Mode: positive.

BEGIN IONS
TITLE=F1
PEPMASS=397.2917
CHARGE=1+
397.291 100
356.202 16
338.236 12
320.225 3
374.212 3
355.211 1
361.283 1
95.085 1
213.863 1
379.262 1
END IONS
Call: Ion formula C21H42NaO5+; adduct and structure open. This ion alone may not settle the call. RT 3.0 min. Energy setting: 25.

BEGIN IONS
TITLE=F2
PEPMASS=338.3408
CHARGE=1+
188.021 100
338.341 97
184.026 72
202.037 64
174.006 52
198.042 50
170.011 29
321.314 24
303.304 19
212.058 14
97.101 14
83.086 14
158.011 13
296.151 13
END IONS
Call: Ion formula probably C22H44NO+. Some main peaks are unassigned, so the spectrum may be mixed. RT 3.0 min. Energy setting: 25.

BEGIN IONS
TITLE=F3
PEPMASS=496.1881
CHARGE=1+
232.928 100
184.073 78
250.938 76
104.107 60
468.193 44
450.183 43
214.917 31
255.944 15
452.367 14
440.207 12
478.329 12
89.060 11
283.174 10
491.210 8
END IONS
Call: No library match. No formula scored well. Low-mass fragments fit 104.107 C5H14NO+, 89.060 C4H9O2+. Commonly read as 104.107 (choline), though other structures fit. RT 3.0 min. Energy setting: 25.

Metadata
Sample origin: Homo sapiens
Mass spectrometer: ABI Sciex 6600 TripleTOF
Material: Cultured cells
Strain: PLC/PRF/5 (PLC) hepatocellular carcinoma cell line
Genotype: wild type
Run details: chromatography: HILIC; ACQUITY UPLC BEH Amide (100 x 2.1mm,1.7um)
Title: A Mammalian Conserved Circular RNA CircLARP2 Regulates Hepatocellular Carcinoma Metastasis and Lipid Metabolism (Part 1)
